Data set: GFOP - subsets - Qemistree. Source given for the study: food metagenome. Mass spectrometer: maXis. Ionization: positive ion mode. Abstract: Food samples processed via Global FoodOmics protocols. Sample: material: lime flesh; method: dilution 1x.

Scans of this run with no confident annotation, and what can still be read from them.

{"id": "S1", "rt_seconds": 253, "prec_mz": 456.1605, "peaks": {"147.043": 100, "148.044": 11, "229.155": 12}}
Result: Formula: undetermined. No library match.

{"id": "S2", "rt_seconds": 264, "prec_mz": 499.2148, "peaks": {"127.039": [4, "C6H7O3+"], "166.050": 17, "173.094": [3, "C12H13O+"], "252.122": 5, "355.169": [7, "C16H28NaO7+"], "397.184": 2, "437.214": [19, "C21H34NaO8+ (CH2O3 lost)"], "438.214": 3, "439.194": 11, "440.201": 3, "481.201": [4, "C22H34NaO10+ (H2O lost)"], "499.215": [100, "precursor"]}}
Result: Likely formula C22H36O11 ([M+Na]+, ion C22H36NaO11+). Class: Saccharolipids. This scan alone may not settle the call. Confidence 0.92.
Candidates for C22H36O11 [M+Na]+, with the chance of each: CC(O)(CC(=O)O)CC(=O)OCC1OC(OC2CC3C(O)CC2(C)C3(C)C)C(O)C(O)C1O, p=0.19; none of these, p=0.81

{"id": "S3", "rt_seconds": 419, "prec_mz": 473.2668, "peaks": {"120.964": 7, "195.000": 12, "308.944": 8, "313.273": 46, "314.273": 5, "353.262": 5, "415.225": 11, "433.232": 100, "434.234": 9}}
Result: Tentative formulas, best first: C23H41N2O6S+, score 0.12. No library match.

{"id": "S4", "rt_seconds": 440, "prec_mz": 506.3227, "peaks": {"104.105": 28, "184.072": [100, "C5H15NO4P+"], "185.079": [7, "C9H13O4+"], "327.287": [6, "C20H39O3+"], "492.342": 4}}
Result: Likely formula C25H48NO7P ([M+H]+, ion C25H49NO7P+). Class: Glycerophospholipids. Confidence 0.97.

{"id": "S5", "rt_seconds": 458, "prec_mz": 339.1583, "peaks": {"81.070": [5, "C6H9+"], "95.085": [12, "C7H11+"], "137.131": [15, "C10H17+"], "147.042": [13, "C9H7O2+"], "175.037": [6, "C10H7O3+"], "185.023": 5, "202.023": 4, "203.032": [100, "C11H7O4+"], "204.035": 10, "243.064": [6, "C14H11O4+ (C7H12 lost)"]}}
Result: Likely 8-geranyloxypsoralen, CC(C)=CCCC(C)=CCOc1c2occc2cc2ccc(=O)oc12 or a close isomer (C21H22O4, [M+H]+). Class: Coumarins and derivatives. Confidence 0.71.
Candidates for C21H22O4 [M+H]+, with the chance of each: 8-geranyloxypsoralen, CC(C)=CCCC(C)=CCOc1c2occc2cc2ccc(=O)oc12, p=0.26; CC1=C(COc2c3occc3cc3ccc(=O)oc23)CC(C)(C)CC1, p=0.08; none of these, p=0.66

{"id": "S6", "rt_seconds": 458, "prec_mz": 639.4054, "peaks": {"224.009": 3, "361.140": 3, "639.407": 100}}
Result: Composition C33H60NaO10+; not identified further. This ion alone may not settle the call.

{"id": "S7", "rt_seconds": 459, "prec_mz": 361.1401, "peaks": {"224.007": 100, "225.013": [56, "C11H6NaO4+"], "242.018": 14}}
Result: Tentatively 8-geranyloxypsoralen, CC(C)=CCCC(C)=CCOc1c2occc2cc2ccc(=O)oc12 or a related isomer (C21H22O4, [M+Na]+). Confidence 0.65.
Candidates for C21H22O4 [M+Na]+, with the chance of each: 8-geranyloxypsoralen, CC(C)=CCCC(C)=CCOc1c2occc2cc2ccc(=O)oc12, p=0.23; Archangelin, CC1=C(COc2c3ccoc3cc3oc(=O)ccc23)CCC(C)(C)C1, p=0.06; Bergamottin, CC(C)=CCCC(C)=CCOc1c2ccoc2cc2oc(=O)ccc12, p=0.06; CC1=C(COc2c3occc3cc3ccc(=O)oc23)CC(C)(C)CC1, p=0.03; none of these, p=0.62

{"id": "S8", "rt_seconds": 520, "prec_mz": 657.4363, "peaks": {"149.060": [9, "C9H9O2+"], "163.112": [15, "C11H15O+"], "219.173": [8, "C15H23O+"], "259.169": [5, "C17H23O2+"], "267.123": [55, "C14H19O5+"], "268.126": 13, "323.183": [100, "C18H27O5+"], "324.188": 18, "379.243": [8, "C22H35O5+"], "415.175": [25, "C23H27O7+"], "416.175": 6, "433.184": [12, "C23H29O8+"], "471.236": [20, "C27H35O7+"], "489.247": [8, "C27H37O8+"], "527.302": 15, "528.300": 5}}
Result: [M+H]+ of C39H60O8; best candidate, uncertain: CC(C)(C)c1cc(CCC(=O)OCC(CO)(CO)COC(=O)CCc2cc(C(C)(C)C)c(O)c(C(C)(C)C)c2)cc(C(C)(C)C)c1O. Class: Benzene and substituted derivatives. Confidence 0.64.
Candidates for C39H60O8 [M+H]+, with the chance of each: CC(C)(C)c1cc(CCC(=O)OCC(CO)(CO)COC(=O)CCc2cc(C(C)(C)C)c(O)c(C(C)(C)C)c2)cc(C(C)(C)C)c1O, p=0.64; CC(C)(C)c1cc(CCC(=O)OCC(C)(COC(=O)CCc2cc(C(C)(C)C)c(O)c(C(C)(C)C)c2)C(O)O)cc(C(C)(C)C)c1O, p=0.07; none of these, p=0.29

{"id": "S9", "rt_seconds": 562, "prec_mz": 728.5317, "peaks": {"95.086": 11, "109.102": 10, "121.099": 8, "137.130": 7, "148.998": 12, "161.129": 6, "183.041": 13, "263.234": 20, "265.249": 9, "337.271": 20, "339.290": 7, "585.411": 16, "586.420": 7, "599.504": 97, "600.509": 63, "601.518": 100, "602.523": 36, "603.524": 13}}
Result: Tentative composition C41H76O8P+. The selected precursor is its M+1 isotope peak. Confidence 0.69.

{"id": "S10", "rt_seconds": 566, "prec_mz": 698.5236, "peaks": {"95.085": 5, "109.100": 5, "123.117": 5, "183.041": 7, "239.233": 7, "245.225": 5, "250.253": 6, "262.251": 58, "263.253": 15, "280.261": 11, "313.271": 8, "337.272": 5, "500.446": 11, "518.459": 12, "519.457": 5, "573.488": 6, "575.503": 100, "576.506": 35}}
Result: Neutral losses: C6H12O6 to 518.459. Small ions: 123.117 C9H15+, 95.085 C7H11+. Formula: undetermined. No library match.

{"id": "S11", "rt_seconds": 569, "prec_mz": 749.5126, "peaks": {"148.996": [100, "C2H7NaO4P+"], "167.006": [7, "C2H9NaO5P+"], "184.072": 17, "467.242": 13, "573.485": 16, "599.503": [8, "C39H67O4+"], "600.503": 7, "601.522": 21, "602.526": 12, "603.525": 8, "621.486": 28, "622.490": 18, "623.501": 37, "624.502": 25, "627.537": 11, "746.483": 23, "747.495": 43, "749.504": [61, "precursor"]}}
Result: Likely formula C41H75O8P ([M+Na]+, ion C41H75NaO8P+). Confidence 0.91.
Candidates for C41H75O8P [M+Na]+, with the chance of each: CCCCCC=CCC=CCCCCCCCC(=O)OC(COC(=O)CCCCCCCC=CCCCCCCCC)COP(=O)(O)OCC, p=0.30; CCCCCC=CCC=CCC=CCCCCCCC(=O)OC(COC(=O)CCCCCCCCCCCCCCC)COP(=O)(O)OCC, p=0.09; none of these, p=0.61

{"id": "S12", "rt_seconds": 574, "prec_mz": 734.5200, "peaks": {"262.252": [17, "C18H32N+"], "263.238": 9, "272.259": 11, "280.262": 39, "281.265": 8, "298.273": [20, "C18H36NO2+"], "299.278": 7, "534.490": 20, "535.488": [8, "C38H63O+"], "552.498": [100, "C34H66NO4+"], "553.503": 39, "554.504": 8, "570.509": [56, "C34H68NO5+"], "571.514": 20, "573.488": [33, "C37H65O4+"], "574.489": 13, "732.469": 20, "734.520": [32, "precursor"]}}
Result: Tentatively the lipid HexCer 34:3;O3 (C40H73NO9, [M+Na]+). This ion alone may not settle the call. Confidence 0.58.

{"id": "S13", "rt_seconds": 591, "prec_mz": 698.4766, "peaks": {"95.086": [6, "C7H11+"], "121.099": [6, "C9H13+"], "183.040": [9, "C5H12O5P+"], "239.235": [7, "C16H31O+"], "262.251": [66, "C18H32N+"], "263.252": 15, "280.260": [7, "C18H34NO+"], "313.274": 11, "335.256": [7, "C21H35O3+"], "337.273": [7, "C21H37O3+"], "516.477": [14, "C34H62NO2+"], "557.455": [25, "C36H61O4+"], "558.457": 10, "573.489": [10, "C37H65O4+"], "574.492": 6, "575.504": [100, "C37H67O4+"], "576.506": 19, "599.505": 5}}
Result: Tentative composition C38H69NO8P+. Confidence 0.59.

{"id": "S14", "rt_seconds": 594, "prec_mz": 684.5419, "peaks": {"248.236": [41, "C17H30N+"], "249.238": 6, "250.249": [7, "C17H32N+"], "262.252": [100, "C18H32N+"], "263.255": 19, "266.246": [6, "C17H32NO+"], "280.262": [15, "C18H34NO+"], "486.465": [7, "C33H60NO+"], "504.477": [21, "C33H62NO2+"], "505.481": 7, "666.529": [9, "C39H72NO7+ (H2O lost)"], "667.532": 4}}
Result: Tentatively the lipid HexCer 33:2;O2 (C39H73NO8, [M+H]+). Confidence 0.61.

{"id": "S15", "rt_seconds": 607, "prec_mz": 720.5388, "peaks": {"148.996": 15, "282.278": [4, "C18H36NO+"], "283.283": 2, "300.287": [4, "C18H38NO2+"], "318.298": [3, "C18H40NO3+"], "536.497": 2, "537.507": 5, "538.518": [9, "C34H68NO3+"], "555.513": [2, "C38H67O2+"], "556.530": [4, "C34H70NO4+"], "557.536": 2, "575.504": [12, "C37H67O4+"], "576.507": 6, "577.516": 2, "597.484": 12, "598.489": 3, "599.504": [5, "C39H67O4+"], "720.539": [100, "precursor"]}}
Result: Tentative composition C40H75NNaO8+. This ion alone may not settle the call. Confidence 0.50.

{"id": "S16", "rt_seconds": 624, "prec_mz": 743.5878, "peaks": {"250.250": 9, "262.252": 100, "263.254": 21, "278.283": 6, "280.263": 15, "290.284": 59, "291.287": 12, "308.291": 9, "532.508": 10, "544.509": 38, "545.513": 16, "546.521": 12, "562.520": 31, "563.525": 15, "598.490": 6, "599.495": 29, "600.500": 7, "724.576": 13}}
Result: Tentatively the lipid HexCer 36:2;O3 (C42H79NO9, [M+H]+). The selected precursor is its M+1 isotope peak. Confidence 0.67.

{"id": "S17", "rt_seconds": 625, "prec_mz": 712.5753, "peaks": {"250.251": [9, "C17H32N+"], "262.252": [100, "C18H32N+"], "263.255": 24, "270.278": [4, "C17H36NO+"], "276.267": [12, "C19H34N+"], "280.263": [16, "C18H34NO+"], "514.498": [8, "C35H64NO+"], "532.508": [21, "C35H66NO2+"], "533.511": 7, "694.561": [10, "C41H76NO7+ (H2O lost)"], "695.565": 6}}
Result: Tentatively the lipid HexCer 35:2;O2 (C41H77NO8, [M+H]+). Confidence 0.59.

{"id": "S18", "rt_seconds": 627, "prec_mz": 734.5568, "peaks": {"263.235": [4, "C18H31O+"], "278.283": [14, "C19H36N+"], "279.288": 11, "306.276": 6, "337.274": 5, "591.497": 7, "592.508": 4, "597.488": [100, "C39H65O4+"], "598.491": 19, "734.552": [8, "precursor"]}}
Result: Likely the lipid HexCer 35:2;O2 (C41H77NO8, [M+Na]+). This ion alone may not settle the call. Confidence 0.79.

{"id": "S19", "rt_seconds": 643, "prec_mz": 788.6226, "peaks": {"184.071": 6, "245.224": [9, "C18H29+"], "262.251": [29, "C18H32N+"], "263.234": [10, "C18H31O+"], "280.262": [38, "C18H34NO+"], "281.266": 5, "298.274": [24, "C18H36NO2+"], "316.279": 9, "328.316": [7, "C20H42NO2+"], "572.543": 5, "590.550": [21, "C38H72NO3+"], "591.552": 14, "601.519": 9, "608.562": [100, "C38H74NO4+"], "609.566": 48, "610.565": 10, "626.573": [54, "C38H76NO5+"], "627.574": 23}}
Result: Tentatively the lipid HexCer 38:1;O4 (C44H85NO10, [M+H]+). Confidence 0.63.

{"id": "S20", "rt_seconds": 652, "prec_mz": 745.4803, "peaks": {"121.101": [7, "C9H13+"], "148.996": [100, "C2H7NaO4P+"], "149.999": 6, "167.008": 7, "308.142": 5, "467.252": 12, "577.514": 6, "597.491": 11, "599.502": 18, "601.520": [27, "C39H69O4+"], "602.529": 10, "619.467": 36, "620.476": 15, "621.483": [19, "C39H66NaO4+"], "622.483": 8, "623.500": [22, "C39H68NaO4+"], "684.520": 10, "745.479": [56, "precursor"]}}
Result: Likely formula C41H71O8P ([M+Na]+, ion C41H71NaO8P+). Class: Glycerophospholipids. This scan alone may not settle the call. Confidence 0.86.
Candidates for C41H71O8P [M+Na]+, with the chance of each: CCC=CCC=CCC=CCCCCCCCC(=O)OC(COC(=O)CCCCCCCC=CCC=CCCCCC)COP(=O)(O)OCC, p=0.30; none of these, p=0.70
